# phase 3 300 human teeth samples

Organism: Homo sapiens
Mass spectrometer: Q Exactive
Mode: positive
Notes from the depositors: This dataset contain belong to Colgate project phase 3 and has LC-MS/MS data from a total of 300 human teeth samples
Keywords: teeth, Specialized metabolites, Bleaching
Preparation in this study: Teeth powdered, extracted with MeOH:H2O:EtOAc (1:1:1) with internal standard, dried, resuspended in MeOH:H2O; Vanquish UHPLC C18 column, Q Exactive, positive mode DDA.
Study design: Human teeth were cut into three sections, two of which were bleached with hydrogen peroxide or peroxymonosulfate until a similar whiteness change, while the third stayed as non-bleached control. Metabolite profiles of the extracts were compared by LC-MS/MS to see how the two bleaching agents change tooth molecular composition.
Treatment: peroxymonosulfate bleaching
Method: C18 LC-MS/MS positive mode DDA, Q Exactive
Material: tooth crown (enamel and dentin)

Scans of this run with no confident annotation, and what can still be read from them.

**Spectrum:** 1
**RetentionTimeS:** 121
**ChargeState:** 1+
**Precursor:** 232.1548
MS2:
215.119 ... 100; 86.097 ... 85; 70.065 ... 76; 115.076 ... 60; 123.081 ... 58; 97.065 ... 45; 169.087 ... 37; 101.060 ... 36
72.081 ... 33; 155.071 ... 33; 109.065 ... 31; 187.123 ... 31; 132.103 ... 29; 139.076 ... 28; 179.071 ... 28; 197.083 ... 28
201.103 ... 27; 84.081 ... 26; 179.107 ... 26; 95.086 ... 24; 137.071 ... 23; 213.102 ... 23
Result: Precursor loses C6H10O4 to 86.097. By mass alone: 132.103 C6H14NO2+, 115.076 C6H11O2+, 101.060 C5H9O2+, 97.065 C6H9O+, 95.086 C7H11+, 86.097 C5H12N+, 84.081 C5H10N+, 72.081 C4H10N+, 70.065 C4H8N+. Often a marker: 86.097 (leucine or isoleucine immonium), 84.081 (lysine or pipecolate immonium), 70.065 (proline immonium); isomers are possible.

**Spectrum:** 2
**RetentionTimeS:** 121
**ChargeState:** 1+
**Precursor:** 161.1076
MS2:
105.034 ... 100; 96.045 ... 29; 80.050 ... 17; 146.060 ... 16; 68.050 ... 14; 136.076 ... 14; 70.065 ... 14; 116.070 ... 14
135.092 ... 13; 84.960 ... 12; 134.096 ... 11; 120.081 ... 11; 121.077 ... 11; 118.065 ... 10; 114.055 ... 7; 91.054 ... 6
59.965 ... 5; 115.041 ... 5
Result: Ion formula probably C10H13N2+. Some main peaks are unassigned, so the spectrum may be mixed.

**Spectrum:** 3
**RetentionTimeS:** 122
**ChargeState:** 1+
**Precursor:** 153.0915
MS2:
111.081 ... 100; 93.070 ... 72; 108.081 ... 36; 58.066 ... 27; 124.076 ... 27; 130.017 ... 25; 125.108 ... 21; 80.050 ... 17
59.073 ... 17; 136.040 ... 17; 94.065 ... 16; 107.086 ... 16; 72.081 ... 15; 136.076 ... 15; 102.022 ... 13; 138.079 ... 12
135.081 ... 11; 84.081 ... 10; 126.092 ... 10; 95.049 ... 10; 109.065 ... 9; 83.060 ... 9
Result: Precursor loses H2O to 135.081, C2H2O to 111.081, CH2O2 to 107.086, C2H4O2 to 93.070. By mass alone: 135.081 C9H11O+, 124.076 C7H10NO+, 111.081 C7H11O+, 108.081 C7H10N+, 107.086 C8H11+, 95.049 C6H7O+, 94.065 C6H8N+, 93.070 C7H9+, 84.081 C5H10N+, 83.060 C4H7N2+, 80.050 C5H6N+, 72.081 C4H10N+, 58.066 C3H8N+.

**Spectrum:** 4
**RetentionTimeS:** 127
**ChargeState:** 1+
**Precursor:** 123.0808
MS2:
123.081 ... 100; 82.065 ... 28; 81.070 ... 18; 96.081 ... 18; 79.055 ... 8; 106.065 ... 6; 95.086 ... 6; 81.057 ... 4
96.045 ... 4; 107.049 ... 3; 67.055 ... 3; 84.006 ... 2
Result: C8H11O+; most likely C8H10O as [M+H]+. No structure assigned.

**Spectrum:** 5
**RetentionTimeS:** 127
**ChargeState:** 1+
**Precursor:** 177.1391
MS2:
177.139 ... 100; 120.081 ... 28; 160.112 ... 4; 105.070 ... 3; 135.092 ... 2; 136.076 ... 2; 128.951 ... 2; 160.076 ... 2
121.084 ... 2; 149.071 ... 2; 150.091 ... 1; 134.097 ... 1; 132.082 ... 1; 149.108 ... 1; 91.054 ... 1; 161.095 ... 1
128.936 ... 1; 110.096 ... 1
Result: C11H17N2+; most likely C11H16N2 as [M+H]+. No structure assigned. Confidence 0.75.
Peak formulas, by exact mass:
- 177.139 = C11H17N2+ (precursor)
- 160.112 = C11H14N+
- 149.108 = C9H13N2+
- 135.092 = C8H11N2+
- 134.097 = C9H12N+
- 132.082 = C9H10N+
- 120.081 = C8H10N+
- 105.070 = C8H9+
- 91.054 = C7H7+

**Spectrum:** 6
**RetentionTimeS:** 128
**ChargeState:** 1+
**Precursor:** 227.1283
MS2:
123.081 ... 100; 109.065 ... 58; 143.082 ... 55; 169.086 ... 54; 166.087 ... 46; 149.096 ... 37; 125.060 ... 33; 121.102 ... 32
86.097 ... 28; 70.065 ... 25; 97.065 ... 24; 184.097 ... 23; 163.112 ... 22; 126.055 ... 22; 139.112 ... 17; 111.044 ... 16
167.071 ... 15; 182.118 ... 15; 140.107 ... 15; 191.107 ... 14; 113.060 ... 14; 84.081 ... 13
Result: Precursor loses 2 H2O to 191.107, CH2O2 + H2O to 163.112. By mass alone: 163.112 C11H15O+, 149.096 C10H13O+, 139.112 C9H15O+, 125.060 C7H9O2+, 121.102 C9H13+, 113.060 C6H9O2+, 111.044 C6H7O2+, 109.065 C7H9O+, 97.065 C6H9O+, 86.097 C5H12N+, 84.081 C5H10N+, 70.065 C4H8N+. Often a marker: 86.097 (leucine or isoleucine immonium), 70.065 (proline immonium); isomers are possible.

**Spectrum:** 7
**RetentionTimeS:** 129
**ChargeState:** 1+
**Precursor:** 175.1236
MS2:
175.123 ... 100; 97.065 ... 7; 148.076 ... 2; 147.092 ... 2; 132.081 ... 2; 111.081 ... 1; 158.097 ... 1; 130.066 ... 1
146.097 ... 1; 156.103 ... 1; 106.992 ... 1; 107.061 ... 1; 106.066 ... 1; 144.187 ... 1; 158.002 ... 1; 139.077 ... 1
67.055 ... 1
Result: Ion formula C11H15N2+; adduct and structure open. A better scan would help confirm this.

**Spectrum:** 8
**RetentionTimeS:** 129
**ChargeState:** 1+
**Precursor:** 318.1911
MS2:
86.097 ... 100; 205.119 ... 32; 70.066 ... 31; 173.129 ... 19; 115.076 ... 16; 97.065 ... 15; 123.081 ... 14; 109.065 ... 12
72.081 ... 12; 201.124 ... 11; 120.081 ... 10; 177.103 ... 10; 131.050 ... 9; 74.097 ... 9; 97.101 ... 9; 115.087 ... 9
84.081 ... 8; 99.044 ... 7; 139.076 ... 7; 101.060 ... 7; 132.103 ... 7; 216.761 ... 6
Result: Ion formula probably C15H28NO6+. This ion alone may not settle the call. Confidence 0.84.
Peak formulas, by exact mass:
- 139.076 = C8H11O2+
- 132.103 = C6H14NO2+
- 131.050 = C9H7O+
- 120.081 = C8H10N+
- 115.076 = C6H11O2+
- 109.065 = C7H9O+
- 101.060 = C5H9O2+
- 99.044 = C5H7O2+
- 97.101 = C7H13+
- 97.065 = C6H9O+
- 86.097 = C5H12N+
- 84.081 = C5H10N+
- 74.097 = C4H12N+
- 72.081 = C4H10N+
- 70.066 = C4H8N+

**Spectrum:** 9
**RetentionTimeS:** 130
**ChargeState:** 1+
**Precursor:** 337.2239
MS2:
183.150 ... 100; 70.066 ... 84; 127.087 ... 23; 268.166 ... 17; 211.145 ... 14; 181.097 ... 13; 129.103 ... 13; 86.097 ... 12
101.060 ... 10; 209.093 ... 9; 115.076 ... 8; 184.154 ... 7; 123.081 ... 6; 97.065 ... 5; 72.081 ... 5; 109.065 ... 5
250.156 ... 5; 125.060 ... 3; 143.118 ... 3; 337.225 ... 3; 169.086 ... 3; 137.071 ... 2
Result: Ion formula probably C17H29N4O3+. This ion alone may not settle the call. Confidence 0.79.
Peak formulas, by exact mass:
- 337.225 = C17H29N4O3+ (precursor)
- 268.166 = C13H22N3O3+
- 250.156 = C13H20N3O2+
- 211.145 = C11H19N2O2+
- 209.093 = C10H13N2O3+
- 183.150 = C10H19N2O+
- 181.097 = C9H13N2O2+
- 129.103 = C6H13N2O+
- 127.087 = C6H11N2O+
- 115.076 = C6H11O2+
- 109.065 = C7H9O+
- 101.060 = C5H9O2+
- 97.065 = C6H9O+
- 86.097 = C5H12N+
- 72.081 = C4H10N+
- 70.066 = C4H8N+

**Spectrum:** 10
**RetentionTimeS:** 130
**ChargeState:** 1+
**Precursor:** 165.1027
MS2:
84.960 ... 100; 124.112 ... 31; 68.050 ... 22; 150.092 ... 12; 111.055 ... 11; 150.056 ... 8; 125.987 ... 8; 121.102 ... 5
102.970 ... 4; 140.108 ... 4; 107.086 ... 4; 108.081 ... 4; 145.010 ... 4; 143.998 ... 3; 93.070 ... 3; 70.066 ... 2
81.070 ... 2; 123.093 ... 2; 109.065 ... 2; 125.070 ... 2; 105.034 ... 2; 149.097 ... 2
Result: Ion formula probably C9H13N2O+. A better scan would help confirm this. Some main peaks are unassigned, so the spectrum may be mixed.

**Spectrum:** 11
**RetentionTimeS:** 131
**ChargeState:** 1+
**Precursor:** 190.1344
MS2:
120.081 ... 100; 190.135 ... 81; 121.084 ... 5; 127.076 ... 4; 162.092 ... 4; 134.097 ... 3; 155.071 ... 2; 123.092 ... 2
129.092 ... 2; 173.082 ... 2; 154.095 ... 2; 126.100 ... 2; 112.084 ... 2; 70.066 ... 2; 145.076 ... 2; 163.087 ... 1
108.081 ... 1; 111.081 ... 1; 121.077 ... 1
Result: C11H16N3+; most likely C11H15N3 as [M+H]+. No structure assigned. A better scan would help confirm this. Confidence 0.73.
Peak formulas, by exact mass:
- 190.135 = C11H16N3+ (precursor)
- 120.081 = C8H10N+

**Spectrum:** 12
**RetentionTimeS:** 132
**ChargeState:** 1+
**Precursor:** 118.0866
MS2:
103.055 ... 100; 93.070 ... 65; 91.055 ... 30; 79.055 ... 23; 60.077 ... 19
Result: Ion formula probably C5H12NO2+. Some main peaks are unassigned, so the spectrum may be mixed.

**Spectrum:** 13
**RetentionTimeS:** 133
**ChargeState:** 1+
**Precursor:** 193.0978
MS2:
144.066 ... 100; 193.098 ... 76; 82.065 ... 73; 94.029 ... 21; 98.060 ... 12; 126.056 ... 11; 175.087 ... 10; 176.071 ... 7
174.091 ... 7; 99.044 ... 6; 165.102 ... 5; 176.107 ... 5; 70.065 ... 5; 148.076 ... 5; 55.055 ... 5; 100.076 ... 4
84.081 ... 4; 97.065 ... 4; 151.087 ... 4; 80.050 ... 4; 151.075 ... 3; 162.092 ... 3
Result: Ion formula probably C10H13N2O2+. Confidence 0.59.
Peak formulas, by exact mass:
- 193.098 = C10H13N2O2+ (precursor)
- 176.071 = C10H10NO2+
- 175.087 = C10H11N2O+
- 165.102 = C9H13N2O+
- 148.076 = C9H10NO+
- 126.056 = C6H8NO2+
- 100.076 = C5H10NO+
- 99.044 = C5H7O2+
- 98.060 = C5H8NO+
- 94.029 = C5H4NO+
- 84.081 = C5H10N+
- 82.065 = C5H8N+
- 70.065 = C4H8N+
- 55.055 = C4H7+

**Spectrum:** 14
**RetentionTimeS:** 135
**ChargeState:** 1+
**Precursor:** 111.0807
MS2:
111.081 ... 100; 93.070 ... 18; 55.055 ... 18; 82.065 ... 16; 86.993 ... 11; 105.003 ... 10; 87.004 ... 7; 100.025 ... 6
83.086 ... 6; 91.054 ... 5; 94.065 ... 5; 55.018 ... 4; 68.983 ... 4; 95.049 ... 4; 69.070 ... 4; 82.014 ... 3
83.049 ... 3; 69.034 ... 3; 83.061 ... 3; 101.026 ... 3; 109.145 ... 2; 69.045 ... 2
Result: C7H11O+; most likely C7H10O as [M+H]+. No structure assigned.

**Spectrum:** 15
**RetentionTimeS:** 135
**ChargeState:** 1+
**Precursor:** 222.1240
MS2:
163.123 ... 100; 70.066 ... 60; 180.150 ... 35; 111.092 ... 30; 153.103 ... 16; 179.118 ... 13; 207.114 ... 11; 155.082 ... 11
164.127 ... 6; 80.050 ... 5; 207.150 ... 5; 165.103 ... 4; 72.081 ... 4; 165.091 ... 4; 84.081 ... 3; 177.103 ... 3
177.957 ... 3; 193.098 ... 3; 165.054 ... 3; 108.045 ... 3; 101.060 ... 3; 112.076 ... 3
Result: Ion formula probably C11H16N3O2+. Confidence 0.84.
Peak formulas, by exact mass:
- 179.118 = C10H15N2O+
- 165.103 = C9H13N2O+
- 163.123 = C10H15N2+
- 155.082 = C7H11N2O2+
- 153.103 = C8H13N2O+
- 111.092 = C6H11N2+
- 80.050 = C5H6N+
- 72.081 = C4H10N+
- 70.066 = C4H8N+

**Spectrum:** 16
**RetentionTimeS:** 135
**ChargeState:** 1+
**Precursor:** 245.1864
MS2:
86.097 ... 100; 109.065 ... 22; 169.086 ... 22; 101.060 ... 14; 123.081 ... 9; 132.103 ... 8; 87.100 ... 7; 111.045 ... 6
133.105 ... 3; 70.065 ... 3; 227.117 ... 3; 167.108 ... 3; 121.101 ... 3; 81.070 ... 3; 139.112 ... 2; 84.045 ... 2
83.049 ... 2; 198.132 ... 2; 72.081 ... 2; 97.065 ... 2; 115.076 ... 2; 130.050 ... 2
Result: Tentatively Leucylleucine, CC(C)CC(N)C(=O)NC(CC(C)C)C(=O)O or a related isomer (C12H24N2O3, [M+H]+). Likely class: Carboxylic acids and derivatives. Confidence 0.67.
Peak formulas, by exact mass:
- 132.103 = C6H14NO2+
- 111.045 = C6H7O2+
- 109.065 = C7H9O+
- 101.060 = C5H9O2+
- 86.097 = C5H12N+

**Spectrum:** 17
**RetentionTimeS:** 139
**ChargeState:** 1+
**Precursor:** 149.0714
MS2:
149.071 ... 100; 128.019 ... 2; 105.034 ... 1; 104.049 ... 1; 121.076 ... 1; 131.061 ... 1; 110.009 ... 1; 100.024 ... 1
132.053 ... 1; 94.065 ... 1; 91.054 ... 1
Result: C8H9N2O+; most likely C8H8N2O as [M+H]+. No structure assigned. Confidence 0.87.
Peak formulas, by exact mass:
- 149.071 = C8H9N2O+ (precursor)
- 131.061 = C8H7N2+
- 121.076 = C7H9N2+
- 105.034 = C7H5O+
- 104.049 = C7H6N+
- 94.065 = C6H8N+
- 91.054 = C7H7+

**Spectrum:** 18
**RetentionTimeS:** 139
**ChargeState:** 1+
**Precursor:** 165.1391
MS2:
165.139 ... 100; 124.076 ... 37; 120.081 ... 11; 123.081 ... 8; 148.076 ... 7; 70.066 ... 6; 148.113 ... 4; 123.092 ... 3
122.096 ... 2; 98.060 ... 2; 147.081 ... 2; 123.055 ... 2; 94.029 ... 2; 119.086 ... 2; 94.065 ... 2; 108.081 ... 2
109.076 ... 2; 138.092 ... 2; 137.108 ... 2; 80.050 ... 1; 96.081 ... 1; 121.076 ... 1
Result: Ion formula probably C10H17N2+.

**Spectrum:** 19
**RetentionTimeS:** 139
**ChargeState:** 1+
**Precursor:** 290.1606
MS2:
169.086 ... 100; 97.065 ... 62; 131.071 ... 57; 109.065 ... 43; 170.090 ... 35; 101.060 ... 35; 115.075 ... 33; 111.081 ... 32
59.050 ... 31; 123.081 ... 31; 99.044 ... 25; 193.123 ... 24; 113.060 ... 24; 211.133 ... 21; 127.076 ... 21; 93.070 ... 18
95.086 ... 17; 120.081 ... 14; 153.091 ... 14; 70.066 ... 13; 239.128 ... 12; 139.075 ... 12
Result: C13H24NO6+; most likely C13H20O6 as [M+NH4]+. No structure assigned. Confidence 0.85.
Peak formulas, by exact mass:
- 211.133 = C12H19O3+
- 193.123 = C12H17O2+
- 169.086 = C9H13O3+
- 153.091 = C9H13O2+
- 139.075 = C8H11O2+
- 131.071 = C6H11O3+
- 127.076 = C7H11O2+
- 115.075 = C6H11O2+
- 113.060 = C6H9O2+
- 111.081 = C7H11O+
- 109.065 = C7H9O+
- 101.060 = C5H9O2+
- 99.044 = C5H7O2+
- 97.065 = C6H9O+
- 95.086 = C7H11+
- 93.070 = C7H9+
- 59.050 = C3H7O+

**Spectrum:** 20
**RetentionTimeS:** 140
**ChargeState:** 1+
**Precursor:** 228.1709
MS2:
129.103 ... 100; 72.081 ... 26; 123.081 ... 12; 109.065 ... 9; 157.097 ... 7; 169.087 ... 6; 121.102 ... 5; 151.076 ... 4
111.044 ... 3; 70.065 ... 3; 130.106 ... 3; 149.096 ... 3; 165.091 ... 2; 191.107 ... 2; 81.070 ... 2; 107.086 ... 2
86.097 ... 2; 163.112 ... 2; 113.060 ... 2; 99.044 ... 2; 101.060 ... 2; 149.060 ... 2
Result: Ion formula probably C11H22N3O2+. Likely class: Carboxylic acids and derivatives. Confidence 0.76.
Peak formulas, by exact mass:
- 157.097 = C7H13N2O2+
- 129.103 = C6H13N2O+
- 121.102 = C9H13+
- 109.065 = C7H9O+
- 72.081 = C4H10N+

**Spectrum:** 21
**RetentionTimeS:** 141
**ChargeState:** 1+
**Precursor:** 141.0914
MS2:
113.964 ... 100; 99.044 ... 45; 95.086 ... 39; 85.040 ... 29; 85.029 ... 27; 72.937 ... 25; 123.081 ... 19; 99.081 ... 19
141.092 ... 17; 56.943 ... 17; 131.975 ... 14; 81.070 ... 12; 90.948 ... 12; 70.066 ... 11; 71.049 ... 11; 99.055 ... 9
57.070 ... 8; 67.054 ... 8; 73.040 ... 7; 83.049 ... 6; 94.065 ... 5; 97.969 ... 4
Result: Precursor loses C2H2O to 99.081, C3H6 to 99.044, CH2O2 to 95.086, C4H8 to 85.029. By mass alone: 99.081 C6H11O+, 99.055 C4H7N2O+, 99.044 C5H7O2+, 95.086 C7H11+, 94.065 C6H8N+, 85.040 C3H5N2O+, 85.029 C4H5O2+, 83.049 C5H7O+, 81.070 C6H9+, 73.040 C2H5N2O+, 71.049 C4H7O+, 70.066 C4H8N+, 67.054 C5H7+, 57.070 C4H9+.

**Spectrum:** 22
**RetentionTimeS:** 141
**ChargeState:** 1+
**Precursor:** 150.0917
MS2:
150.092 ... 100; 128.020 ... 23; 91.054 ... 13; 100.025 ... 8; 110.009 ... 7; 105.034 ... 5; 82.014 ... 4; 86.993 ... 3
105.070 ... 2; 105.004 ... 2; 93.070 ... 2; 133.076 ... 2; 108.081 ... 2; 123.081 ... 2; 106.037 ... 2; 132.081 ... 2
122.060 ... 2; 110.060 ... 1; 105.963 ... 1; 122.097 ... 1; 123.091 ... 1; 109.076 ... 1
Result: Ion formula C9H12NO+; adduct and structure open.
